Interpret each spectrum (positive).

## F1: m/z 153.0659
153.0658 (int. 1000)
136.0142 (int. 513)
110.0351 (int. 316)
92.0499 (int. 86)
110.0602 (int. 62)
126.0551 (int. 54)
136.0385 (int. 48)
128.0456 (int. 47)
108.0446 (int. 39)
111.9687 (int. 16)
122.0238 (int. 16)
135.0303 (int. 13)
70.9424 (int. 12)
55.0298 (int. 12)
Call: The ion is C7H9N2O2+. RT 0.6 min.

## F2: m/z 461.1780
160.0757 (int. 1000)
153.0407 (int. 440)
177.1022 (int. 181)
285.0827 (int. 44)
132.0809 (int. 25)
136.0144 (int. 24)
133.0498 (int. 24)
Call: No confident match or formula. RT 0.6 min.

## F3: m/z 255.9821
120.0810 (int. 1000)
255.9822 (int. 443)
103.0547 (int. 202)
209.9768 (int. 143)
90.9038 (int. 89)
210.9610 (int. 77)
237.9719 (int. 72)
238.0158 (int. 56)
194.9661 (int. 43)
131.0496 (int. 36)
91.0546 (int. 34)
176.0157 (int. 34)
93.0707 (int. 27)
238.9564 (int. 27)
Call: Losses from the precursor: CH2O2 to 209.9768. RT 0.7 min.

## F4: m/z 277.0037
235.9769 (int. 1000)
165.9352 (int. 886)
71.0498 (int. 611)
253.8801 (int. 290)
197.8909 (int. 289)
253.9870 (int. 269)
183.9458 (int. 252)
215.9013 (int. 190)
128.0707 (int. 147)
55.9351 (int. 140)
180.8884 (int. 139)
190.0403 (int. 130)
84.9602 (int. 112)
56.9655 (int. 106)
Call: Reads as inorganic or metal-containing ion. Estimated probability 0.65. RT 0.7 min.

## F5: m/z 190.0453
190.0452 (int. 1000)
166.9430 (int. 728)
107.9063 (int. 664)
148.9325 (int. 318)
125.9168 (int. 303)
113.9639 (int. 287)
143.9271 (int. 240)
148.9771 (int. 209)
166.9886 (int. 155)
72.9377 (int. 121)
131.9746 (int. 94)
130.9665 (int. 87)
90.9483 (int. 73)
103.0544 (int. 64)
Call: Fragments with one fitting formula: 103.0544 C8H7+. RT 0.7 min.

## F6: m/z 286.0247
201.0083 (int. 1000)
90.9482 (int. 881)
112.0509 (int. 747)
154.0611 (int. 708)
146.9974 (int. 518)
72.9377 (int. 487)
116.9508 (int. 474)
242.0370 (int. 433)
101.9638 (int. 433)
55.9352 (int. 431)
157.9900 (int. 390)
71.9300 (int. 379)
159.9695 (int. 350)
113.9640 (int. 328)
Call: Reads as inorganic or metal-containing ion. Estimated probability 0.80. RT 0.7 min.

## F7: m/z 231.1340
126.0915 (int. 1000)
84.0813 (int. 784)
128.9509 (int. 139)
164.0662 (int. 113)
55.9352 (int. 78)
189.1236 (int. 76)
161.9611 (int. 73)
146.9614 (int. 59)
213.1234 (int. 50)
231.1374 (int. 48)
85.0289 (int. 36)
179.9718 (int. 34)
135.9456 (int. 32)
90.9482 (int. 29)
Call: Likely N,N'-Diacetyl-lysine, CC(=O)NCCCCC(NC(C)=O)C(=O)O (C10H18N2O4, [M+H]+). Estimated probability 0.77. RT 0.8 min.
Ranked candidates for C10H18N2O4 [M+H]+: N,N'-Diacetyl-lysine, CC(=O)NCCCCC(NC(C)=O)C(=O)O 0.77; none of these 0.23
Peak assignments: m/z 84.0813 C5H10N+; m/z 126.0915 C7H12NO+; m/z 189.1236 C8H17N2O3+ (loss of C2H2O); m/z 213.1234 C10H17N2O3+ (loss of H2O); m/z 231.1374 C10H19N2O4+ (precursor)

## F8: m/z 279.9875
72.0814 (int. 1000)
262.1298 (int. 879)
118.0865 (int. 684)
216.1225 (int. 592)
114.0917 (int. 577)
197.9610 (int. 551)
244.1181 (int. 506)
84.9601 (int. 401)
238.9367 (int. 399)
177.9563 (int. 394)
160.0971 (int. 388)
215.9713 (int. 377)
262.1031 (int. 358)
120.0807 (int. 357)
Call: Reads as inorganic or metal-containing ion. This scan alone may not settle the call. Estimated probability 0.78. RT 0.8 min.

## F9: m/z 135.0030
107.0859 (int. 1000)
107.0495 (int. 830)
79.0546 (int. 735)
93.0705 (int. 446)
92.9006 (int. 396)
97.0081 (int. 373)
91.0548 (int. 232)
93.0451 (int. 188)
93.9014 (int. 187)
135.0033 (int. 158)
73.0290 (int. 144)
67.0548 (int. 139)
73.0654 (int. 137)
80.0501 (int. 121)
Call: Unassigned. RT 0.8 min.

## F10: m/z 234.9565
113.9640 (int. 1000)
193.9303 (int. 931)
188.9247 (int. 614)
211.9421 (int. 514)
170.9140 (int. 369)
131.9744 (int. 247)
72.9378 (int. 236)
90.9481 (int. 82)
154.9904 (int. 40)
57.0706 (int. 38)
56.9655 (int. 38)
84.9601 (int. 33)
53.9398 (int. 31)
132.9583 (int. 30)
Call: Reads as inorganic or metal-containing ion. Estimated probability 0.80. RT 0.8 min.

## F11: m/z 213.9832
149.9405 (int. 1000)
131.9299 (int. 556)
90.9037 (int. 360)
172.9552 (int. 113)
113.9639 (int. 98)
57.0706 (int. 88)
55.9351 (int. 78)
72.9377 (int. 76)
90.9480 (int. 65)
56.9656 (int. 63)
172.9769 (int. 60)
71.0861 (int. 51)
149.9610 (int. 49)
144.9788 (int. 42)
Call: Reads as inorganic or metal-containing ion. Estimated probability 0.80. RT 0.9 min.

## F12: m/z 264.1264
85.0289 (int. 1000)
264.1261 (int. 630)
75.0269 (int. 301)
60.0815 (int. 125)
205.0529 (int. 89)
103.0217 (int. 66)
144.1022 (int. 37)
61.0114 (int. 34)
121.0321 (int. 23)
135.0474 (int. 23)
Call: The ion is C11H22NO4S+. Estimated probability 0.97. RT 0.9 min.
Ranked candidates for C11H21NO4S [M+H]+: CSCCC(=O)OC(CC(=O)[O-])C[N+](C)(C)C 0.30; none of these 0.70
Peak assignments: m/z 60.0815 C3H10N+; m/z 75.0269 C3H7S+; m/z 85.0289 C4H5O2+; m/z 103.0217 C4H7OS+; m/z 205.0529 C8H13O4S+ (loss of C3H9N); m/z 264.1261 C11H22NO4S+ (precursor)

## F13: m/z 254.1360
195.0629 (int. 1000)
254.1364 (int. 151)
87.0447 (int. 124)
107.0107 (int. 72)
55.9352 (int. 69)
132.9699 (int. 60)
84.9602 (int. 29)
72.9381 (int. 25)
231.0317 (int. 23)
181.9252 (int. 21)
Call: Ion formula probably C11H21NNaO4+. Estimated probability 0.60. RT 0.9 min.
Peak assignments: m/z 87.0447 C4H7O2+; m/z 107.0107 C4H4NaO2+; m/z 195.0629 C8H12NaO4+ (loss of C3H9N); m/z 254.1364 C11H21NNaO4+ (precursor)

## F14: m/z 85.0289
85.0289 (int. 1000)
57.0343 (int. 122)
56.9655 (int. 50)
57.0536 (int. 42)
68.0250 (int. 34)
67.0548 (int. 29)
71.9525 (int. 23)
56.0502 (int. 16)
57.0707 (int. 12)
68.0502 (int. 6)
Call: Losses from the precursor: CO to 57.0343. Fragments with one fitting formula: 57.0343 C3H5O+. RT 0.9 min.

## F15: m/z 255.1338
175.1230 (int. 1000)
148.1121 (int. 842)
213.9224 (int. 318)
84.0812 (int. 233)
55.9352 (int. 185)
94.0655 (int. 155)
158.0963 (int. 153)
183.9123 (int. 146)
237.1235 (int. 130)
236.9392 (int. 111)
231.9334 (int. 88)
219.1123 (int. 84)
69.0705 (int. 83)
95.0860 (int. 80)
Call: [M+H]+ of C12H18N2O4; best candidate, uncertain: pyrraline, NC(CCCCn1c(C=O)ccc1CO)C(=O)O. Estimated probability 0.67. RT 1.0 min.
Ranked candidates for C12H18N2O4 [M+H]+: pyrraline, NC(CCCCn1c(C=O)ccc1CO)C(=O)O 0.67; NC(CCCCc1cc(CO)[nH]c1C=O)C(=O)O 0.04; none of these 0.29
Peak assignments: m/z 69.0705 C5H9+; m/z 84.0812 C5H10N+; m/z 94.0655 C6H8N+; m/z 95.0860 C7H11+; m/z 148.1121 C10H14N+; m/z 158.0963 C11H12N+ (loss of CH7NO4); m/z 175.1230 C11H15N2+ (loss of CH4O4); m/z 237.1235 C12H17N2O3+ (loss of H2O)

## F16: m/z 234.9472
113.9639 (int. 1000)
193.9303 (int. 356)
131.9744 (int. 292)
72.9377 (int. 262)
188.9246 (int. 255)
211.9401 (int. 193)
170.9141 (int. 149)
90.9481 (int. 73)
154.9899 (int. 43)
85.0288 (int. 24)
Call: Reads as inorganic or metal-containing ion. Estimated probability 0.80. RT 1.0 min.

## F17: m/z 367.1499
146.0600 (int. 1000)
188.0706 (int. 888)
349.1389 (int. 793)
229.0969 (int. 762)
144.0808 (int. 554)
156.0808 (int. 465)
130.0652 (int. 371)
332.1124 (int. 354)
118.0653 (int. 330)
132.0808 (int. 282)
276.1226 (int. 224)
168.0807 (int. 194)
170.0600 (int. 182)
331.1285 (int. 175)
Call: [M+H]+ of C17H22N2O7; best candidate, uncertain: 1-beta-D-Glucopyranosyl-L-tryptophan, NC(Cc1cn(C2OC(CO)C(O)C(O)C2O)c2ccccc12)C(=O)O. Estimated probability 0.70. RT 1.1 min.
Ranked candidates for C17H22N2O7 [M+H]+: 1-beta-D-Glucopyranosyl-L-tryptophan, NC(Cc1cn(C2OC(CO)C(O)C(O)C2O)c2ccccc12)C(=O)O 0.70; Tryptophan 2-C-mannoside, NC(Cc1c(C2OC(CO)C(O)C(O)C2O)[nH]c2ccccc12)C(=O)O 0.09; none of these 0.21
Peak assignments: m/z 118.0653 C8H8N+; m/z 130.0652 C9H8N+; m/z 132.0808 C9H10N+; m/z 144.0808 C10H10N+; m/z 146.0600 C9H8NO+; m/z 156.0808 C11H10N+; m/z 168.0807 C12H10N+; m/z 170.0600 C11H8NO+; m/z 188.0706 C11H10NO2+; m/z 229.0969 C13H13N2O2+; m/z 331.1285 C17H19N2O5+ (loss of 2 H2O)

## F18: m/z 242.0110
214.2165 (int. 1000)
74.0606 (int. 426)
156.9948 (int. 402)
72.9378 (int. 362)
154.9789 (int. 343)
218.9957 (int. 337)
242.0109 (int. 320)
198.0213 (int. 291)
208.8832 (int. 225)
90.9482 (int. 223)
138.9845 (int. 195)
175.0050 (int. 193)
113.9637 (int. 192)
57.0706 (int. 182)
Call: Probably not a sample metabolite as such: iron adduct ion, FeC8H12NO4+. Estimated probability 0.85. RT 1.1 min.

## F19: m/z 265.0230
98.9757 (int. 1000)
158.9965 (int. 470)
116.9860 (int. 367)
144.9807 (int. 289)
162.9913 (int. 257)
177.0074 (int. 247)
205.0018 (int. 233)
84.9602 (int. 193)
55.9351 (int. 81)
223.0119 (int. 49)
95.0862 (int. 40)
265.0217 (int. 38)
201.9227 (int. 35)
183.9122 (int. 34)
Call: Probably not a sample metabolite as such: calcium adduct ion, CaC7H13O8+. Estimated probability 0.92. RT 1.2 min.

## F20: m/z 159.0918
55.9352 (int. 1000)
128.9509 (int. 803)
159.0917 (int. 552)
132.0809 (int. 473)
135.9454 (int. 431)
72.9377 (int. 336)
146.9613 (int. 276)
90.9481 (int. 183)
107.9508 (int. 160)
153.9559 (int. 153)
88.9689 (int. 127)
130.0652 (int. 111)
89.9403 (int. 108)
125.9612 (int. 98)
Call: Reads as inorganic or metal-containing ion. Estimated probability 0.80. RT 1.3 min.

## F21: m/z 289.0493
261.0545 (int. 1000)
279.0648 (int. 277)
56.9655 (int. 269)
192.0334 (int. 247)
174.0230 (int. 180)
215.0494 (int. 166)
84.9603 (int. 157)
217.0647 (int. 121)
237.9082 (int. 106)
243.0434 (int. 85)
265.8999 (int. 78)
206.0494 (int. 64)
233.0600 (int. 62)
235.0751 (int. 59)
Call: Losses from the precursor: CO to 261.0545, C2H2O3 to 215.0494. Ranked ion formulas (unconfirmed): C10H13N2O6S+ 0.66. Top candidate: [M+H]+ of C10H12N2O6S. Assuming C10H13N2O6S+: assigned ions: 261.0545 C9H13N2O5S+, 243.0434 C9H11N2O4S+, 233.0600 C8H13N2O4S+, 217.0647 C8H13N2O3S+, 215.0494 C8H11N2O3S+, 206.0494 C7H12NO4S+, 192.0334 C6H10NO4S+, 174.0230 C6H8NO3S+. RT 1.3 min.

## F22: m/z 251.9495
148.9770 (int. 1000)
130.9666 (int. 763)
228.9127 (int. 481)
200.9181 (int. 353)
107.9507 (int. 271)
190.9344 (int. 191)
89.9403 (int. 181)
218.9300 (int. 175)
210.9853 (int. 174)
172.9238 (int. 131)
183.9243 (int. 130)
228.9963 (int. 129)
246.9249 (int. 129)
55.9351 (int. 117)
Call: Reads as inorganic or metal-containing ion. Estimated probability 0.80. RT 1.3 min.

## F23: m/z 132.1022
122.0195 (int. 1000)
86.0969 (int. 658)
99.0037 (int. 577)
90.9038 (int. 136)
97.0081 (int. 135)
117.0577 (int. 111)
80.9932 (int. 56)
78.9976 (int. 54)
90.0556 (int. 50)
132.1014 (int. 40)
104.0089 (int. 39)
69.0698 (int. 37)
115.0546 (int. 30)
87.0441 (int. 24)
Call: The ion is C6H14NO2+. Much of the strong signal is not assigned to this ion. RT 1.3 min.

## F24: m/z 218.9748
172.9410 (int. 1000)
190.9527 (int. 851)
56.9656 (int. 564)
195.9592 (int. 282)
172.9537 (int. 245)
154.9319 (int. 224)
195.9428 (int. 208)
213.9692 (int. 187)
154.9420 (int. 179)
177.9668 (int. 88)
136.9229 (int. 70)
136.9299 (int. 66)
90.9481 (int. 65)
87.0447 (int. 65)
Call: Reads as inorganic or metal-containing ion. Estimated probability 0.80. RT 1.6 min.

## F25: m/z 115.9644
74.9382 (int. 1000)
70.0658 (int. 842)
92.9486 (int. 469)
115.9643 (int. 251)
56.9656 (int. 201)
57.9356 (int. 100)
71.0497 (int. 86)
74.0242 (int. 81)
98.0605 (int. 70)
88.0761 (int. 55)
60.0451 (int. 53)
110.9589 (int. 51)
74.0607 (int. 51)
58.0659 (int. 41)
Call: Probably not a sample metabolite as such: nickel adduct ion, NiC2H4NO+. Estimated probability 0.82. RT 1.6 min.

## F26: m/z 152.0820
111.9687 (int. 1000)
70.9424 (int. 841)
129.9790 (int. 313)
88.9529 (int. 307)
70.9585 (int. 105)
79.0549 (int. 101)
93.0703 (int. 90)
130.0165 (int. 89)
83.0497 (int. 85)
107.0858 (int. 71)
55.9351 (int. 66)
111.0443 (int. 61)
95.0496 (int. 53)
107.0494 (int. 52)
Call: The ion is C7H10N3O+. This scan alone may not settle the call. Much of the strong signal is not assigned to this ion. RT 1.7 min.

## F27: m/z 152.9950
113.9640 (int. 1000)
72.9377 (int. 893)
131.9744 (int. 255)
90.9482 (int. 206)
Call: Reads as inorganic or metal-containing ion. Estimated probability 0.80. RT 1.7 min.

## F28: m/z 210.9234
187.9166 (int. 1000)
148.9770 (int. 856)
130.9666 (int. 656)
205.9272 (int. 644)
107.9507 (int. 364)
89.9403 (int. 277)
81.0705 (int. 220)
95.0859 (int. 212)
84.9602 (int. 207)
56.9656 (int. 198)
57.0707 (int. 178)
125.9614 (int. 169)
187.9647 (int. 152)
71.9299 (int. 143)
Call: Reads as inorganic or metal-containing ion. Estimated probability 0.80. RT 1.7 min.

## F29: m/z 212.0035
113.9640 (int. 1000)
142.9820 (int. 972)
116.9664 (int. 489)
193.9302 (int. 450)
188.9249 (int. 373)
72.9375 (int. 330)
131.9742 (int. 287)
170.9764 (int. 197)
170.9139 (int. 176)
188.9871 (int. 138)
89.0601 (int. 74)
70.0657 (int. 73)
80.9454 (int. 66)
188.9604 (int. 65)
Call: Reads as inorganic or metal-containing ion. Estimated probability 0.80. RT 1.8 min.

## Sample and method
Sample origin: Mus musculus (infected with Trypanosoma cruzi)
Mass spectrometer: Q Exactive
Preparation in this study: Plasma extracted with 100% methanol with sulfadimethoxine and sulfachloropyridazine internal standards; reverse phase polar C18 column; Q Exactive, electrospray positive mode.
This injection: material: blood plasma; health: acute Chagas disease; method: polar C18, positive mode, Q Exactive; extract: methanol (100%); latitude and longitude as deposited: 35.19 N, 97.44 W; treatment: carnitine
Title: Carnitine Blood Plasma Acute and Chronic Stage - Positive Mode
